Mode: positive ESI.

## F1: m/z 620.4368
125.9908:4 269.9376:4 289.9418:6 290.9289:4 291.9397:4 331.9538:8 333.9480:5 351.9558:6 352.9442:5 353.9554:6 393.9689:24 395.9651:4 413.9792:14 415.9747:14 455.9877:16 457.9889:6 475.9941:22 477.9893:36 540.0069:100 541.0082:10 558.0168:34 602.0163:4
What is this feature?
Ion formula probably C32H62NO10+. This spectrum alone may not be enough to confirm it. Some main peaks are unassigned, so the spectrum may be mixed. Elutes at 6.7 min.

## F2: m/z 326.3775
77.0048:4 186.2206:27[C12H28N+] 187.2256:9 326.3781:100[precursor]
Which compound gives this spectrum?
[M]+ of C22H48N; probably Didecyl-dimethylammonium, CCCCCCCCCC[N+](C)(C)CCCCCCCCCC or a near isomer. Likely class: Organonitrogen compounds. (p = 0.85). Elutes at 7.3 min.
Structure candidates for C22H48N [M]+, most likely first: Didecyl-dimethylammonium, CCCCCCCCCC[N+](C)(C)CCCCCCCCCC (0.85); none of these (0.15)

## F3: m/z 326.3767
115.9564:5 186.2221:17[C12H28N+] 326.3782:100[precursor]
Which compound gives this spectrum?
Tentatively Didecyl-dimethylammonium, CCCCCCCCCC[N+](C)(C)CCCCCCCCCC or a related isomer (C22H48N, [M]+). A better scan would help confirm this. (p = 0.66). Elutes at 7.3 min.
Structure candidates for C22H48N [M]+, most likely first: Didecyl-dimethylammonium, CCCCCCCCCC[N+](C)(C)CCCCCCCCCC (0.47); none of these (0.53)

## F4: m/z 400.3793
107.0886:5 115.9640:10 117.9607:5 131.9740:7 283.2591:6 311.2942:100[C20H39O2+] 312.2965:18
Identity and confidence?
The ion is C24H50NO3+. A better scan would help confirm this. (p = 0.97). Elutes at 7.5 min.

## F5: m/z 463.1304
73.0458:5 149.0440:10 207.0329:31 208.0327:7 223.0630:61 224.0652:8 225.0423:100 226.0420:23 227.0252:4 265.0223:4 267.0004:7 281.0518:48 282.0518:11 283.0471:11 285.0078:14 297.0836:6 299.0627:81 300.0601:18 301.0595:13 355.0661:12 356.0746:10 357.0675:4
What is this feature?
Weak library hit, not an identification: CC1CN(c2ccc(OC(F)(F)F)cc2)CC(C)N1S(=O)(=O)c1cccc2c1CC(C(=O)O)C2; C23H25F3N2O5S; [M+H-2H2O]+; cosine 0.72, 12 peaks. Elutes at 7.7 min.

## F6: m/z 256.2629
88.0763:10[C4H10NO+] 95.0869:6 102.0909:20[C5H12NO+] 115.9640:5 116.1071:6[C6H14NO+] 200.2015:7[C12H26NO+] 256.2628:100[precursor]
Annotation?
[M+H]+ of C16H33NO; probably Palmitamide, CCCCCCCCCCCCCCCC(N)=O or a near isomer. Likely class: Fatty Acyls. (p = 0.73). Elutes at 7.8 min.
Structure candidates for C16H33NO [M+H]+, most likely first: Palmitamide, CCCCCCCCCCCCCCCC(N)=O (0.73); none of these (0.27)

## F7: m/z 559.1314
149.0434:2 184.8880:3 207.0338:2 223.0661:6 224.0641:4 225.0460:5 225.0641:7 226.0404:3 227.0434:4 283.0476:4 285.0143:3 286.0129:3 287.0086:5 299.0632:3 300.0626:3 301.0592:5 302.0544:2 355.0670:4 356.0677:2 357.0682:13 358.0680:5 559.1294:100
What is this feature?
Reads as siloxane background ion. A better scan would help confirm this. (p = 0.93). Elutes at 8.4 min.

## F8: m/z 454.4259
71.0870:3 85.1014:8[C6H13+] 93.0701:5[C7H9+] 99.1165:2 121.1010:7[C9H13+] 122.1038:3 138.1276:70[C9H16N+] 139.1130:5 139.1311:7 166.1226:69[C10H16NO+] 167.1266:7 184.1335:39[C10H18NO2+] 185.1375:9 268.2999:21[C18H38N+] 269.3023:5 270.3158:100[C18H40N+] 271.3199:24 408.4203:28[C27H54NO+] 409.4253:11 436.4159:29[C28H54NO2+] 437.4159:10 438.4249:3
Which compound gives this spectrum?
Tentatively 10-(octadecylamino)-10-oxodecanoic acid, CCCCCCCCCCCCCCCCCCNC(=O)CCCCCCCCC(=O)O or a related isomer (C28H55NO3, [M+H]+). Likely class: Fatty Acyls. (p = 0.69). Elutes at 9.2 min.
Structure candidates for C28H55NO3 [M+H]+, most likely first: 10-(octadecylamino)-10-oxodecanoic acid, CCCCCCCCCCCCCCCCCCNC(=O)CCCCCCCCC(=O)O (0.69); none of these (0.31)

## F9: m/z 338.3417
69.0685:37 81.0705:54[C6H9+] 83.0850:94[C6H11+] 85.1015:31[C6H13+] 86.0602:27[C4H8NO+] 93.0704:44[C7H9+] 95.0843:44 97.0642:53[C6H9O+] 97.1016:99[C7H13+] 100.0752:56[C5H10NO+] 107.0852:48[C8H11+] 109.1011:59[C8H13+] 111.0804:45[C7H11O+] 111.1171:29[C8H15+] 114.0910:33[C6H12NO+] 121.1007:77[C9H13+] 125.0964:27[C8H13O+] 128.1067:53[C7H14NO+] 135.1169:100[C10H15+] 149.1332:46[C11H17+] 321.3150:30[C22H41O+] 338.3408:56[precursor]
Which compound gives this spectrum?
Ion C22H44NO+, likely [M+H]+ of C22H43NO; structure open. (p = 0.96). Elutes at 9.2 min.

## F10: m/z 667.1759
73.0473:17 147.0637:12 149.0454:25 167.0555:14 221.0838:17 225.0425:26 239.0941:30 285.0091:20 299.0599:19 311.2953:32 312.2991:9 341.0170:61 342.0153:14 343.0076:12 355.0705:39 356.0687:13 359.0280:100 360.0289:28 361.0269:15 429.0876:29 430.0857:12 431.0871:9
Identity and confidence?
Reads as siloxane background ion. (p = 0.95). Elutes at 9.5 min.

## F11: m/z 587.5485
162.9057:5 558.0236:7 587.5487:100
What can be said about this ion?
The ion is C36H72N2NaO2+. This ion alone may not settle the call. Elutes at 9.7 min.

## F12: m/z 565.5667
281.2951:16[C18H37N2+] 282.2794:100[C18H36NO+] 283.2824:19 284.2838:1 299.3058:20[C18H39N2O+] 300.3101:5 309.3262:16[C20H41N2+] 310.3109:95[C20H40NO+] 311.3138:20 312.3170:2 327.3367:19[C20H43N2O+] 328.3410:5 565.5660:8[precursor]
Identity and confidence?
[M+H]+ of C36H72N2O2; probably N-[2-(hexadecanoylamino)ethyl]octadecanamide, CCCCCCCCCCCCCCCCCC(=O)NCCNC(=O)CCCCCCCCCCCCCCC or a near isomer. Likely class: Fatty Acyls. (p = 0.73). Elutes at 9.8 min.
Structure candidates for C36H72N2O2 [M+H]+, most likely first: N-[2-(hexadecanoylamino)ethyl]octadecanamide, CCCCCCCCCCCCCCCCCC(=O)NCCNC(=O)CCCCCCCCCCCCCCC (0.73); none of these (0.27)

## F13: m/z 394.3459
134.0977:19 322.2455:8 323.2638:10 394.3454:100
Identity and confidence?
The ion is C28H44N+. A better scan would help confirm this. Elutes at 9.9 min.

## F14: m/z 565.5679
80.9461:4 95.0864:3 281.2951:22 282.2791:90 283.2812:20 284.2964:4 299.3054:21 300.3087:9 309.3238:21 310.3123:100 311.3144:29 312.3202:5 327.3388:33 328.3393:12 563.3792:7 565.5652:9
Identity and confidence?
Ion formula probably C36H73N2O2+. This spectrum alone may not be enough to confirm it. Elutes at 10.3 min.

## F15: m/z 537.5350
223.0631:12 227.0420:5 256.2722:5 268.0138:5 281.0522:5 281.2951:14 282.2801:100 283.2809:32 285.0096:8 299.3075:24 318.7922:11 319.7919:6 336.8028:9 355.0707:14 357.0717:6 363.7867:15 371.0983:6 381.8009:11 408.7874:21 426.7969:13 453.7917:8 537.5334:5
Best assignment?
Tentatively N-[2-(hexadecanoylamino)ethyl]hexadecanamide, CCCCCCCCCCCCCCCC(=O)NCCNC(=O)CCCCCCCCCCCCCCC or a related isomer (C34H68N2O2, [M+H]+). Elutes at 10.5 min.

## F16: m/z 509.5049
226.2164:12[C14H28NO+] 227.2205:2 253.2643:15[C16H33N2+] 254.2478:100[C16H32NO+] 255.2511:19 271.2742:18[C16H35N2O+] 272.2780:4 281.2949:15[C18H37N2+] 282.2802:96 283.2820:19 284.2849:2 299.3062:14[C18H39N2O+] 300.3077:5 310.3133:12 311.3110:4 318.7917:3 319.7987:2 327.3337:2 336.8024:3 507.3243:2 509.5005:6[precursor]
What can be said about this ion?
[M+H]+ of C32H64N2O2; probably N-[2-(tetradecanoylamino)ethyl]hexadecanamide, CCCCCCCCCCCCCCCC(=O)NCCNC(=O)CCCCCCCCCCCCC or a near isomer. A better scan would help confirm this. (p = 0.73). Elutes at 10.6 min.
Structure candidates for C32H64N2O2 [M+H]+, most likely first: N-[2-(tetradecanoylamino)ethyl]hexadecanamide, CCCCCCCCCCCCCCCC(=O)NCCNC(=O)CCCCCCCCCCCCC (0.73); none of these (0.27)

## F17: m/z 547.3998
193.0122:28[C9H5O5+] 194.0167:7 211.0256:8 305.1381:100[C17H21O5+] 306.1415:19 307.1409:7 323.1512:12 545.4033:25
Identity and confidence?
Ion C33H55O6+, likely [M+H]+ of C33H54O6; structure open. Likely class: Benzene and substituted derivatives. (p = 0.99). Elutes at 10.7 min.
Structure candidates for C33H54O6 [M+H]+, most likely first: Tris(2-ethylhexyl)trimellitate, CCCCC(CC)COC(=O)c1ccc(C(=O)OCC(CC)CCCC)c(C(=O)OCC(CC)CCCC)c1 (0.27); trioctyl benzene-1,2,4-tricarboxylate, CCCCCCCCOC(=O)c1ccc(C(=O)OCCCCCCCC)c(C(=O)OCCCCCCCC)c1 (0.19); tris(6-methylheptyl) benzene-1,2,4-tricarboxylate, CC(C)CCCCCOC(=O)c1ccc(C(=O)OCCCCCC(C)C)c(C(=O)OCCCCCC(C)C)c1 (0.05); trioctan-2-yl benzene-1,2,4-tricarboxylate, CCCCCCC(C)OC(=O)c1ccc(C(=O)OC(C)CCCCCC)c(C(=O)OC(C)CCCCCC)c1 (0.04); none of these (0.45)

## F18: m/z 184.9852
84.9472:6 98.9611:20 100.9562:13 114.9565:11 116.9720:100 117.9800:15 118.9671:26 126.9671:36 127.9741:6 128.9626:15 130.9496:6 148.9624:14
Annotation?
Reads as inorganic or metal-containing ion. (p = 0.80). Elutes at 11.0 min.

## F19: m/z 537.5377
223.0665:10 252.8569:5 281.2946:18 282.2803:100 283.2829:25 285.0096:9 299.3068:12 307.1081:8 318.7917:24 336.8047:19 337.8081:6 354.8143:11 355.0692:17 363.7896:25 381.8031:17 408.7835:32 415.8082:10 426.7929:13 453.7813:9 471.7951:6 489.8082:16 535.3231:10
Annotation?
Ion formula probably C34H69N2O2+. A better scan would help confirm this. Some main peaks are unassigned, so the spectrum may be mixed. Elutes at 11.0 min.

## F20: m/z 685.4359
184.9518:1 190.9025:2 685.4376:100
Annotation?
The ion is C42H63NaO4P+. This ion alone may not settle the call. Elutes at 11.2 min.

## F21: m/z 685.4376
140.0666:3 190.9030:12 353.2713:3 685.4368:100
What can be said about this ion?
Ion formula probably C42H63NaO4P+. This ion alone may not settle the call. Elutes at 11.3 min.

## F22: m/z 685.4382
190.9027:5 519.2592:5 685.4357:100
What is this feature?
Ion formula probably C42H63NaO4P+. This ion alone may not settle the call. Elutes at 11.4 min.

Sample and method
Species: Acinonyx jubatus
MS platform: maXis
Run details: material: feces; treatment: beef-only diet; method: C18 UHPLC, maXis Q-TOF, positive mode; extract: 50% methanol
Title: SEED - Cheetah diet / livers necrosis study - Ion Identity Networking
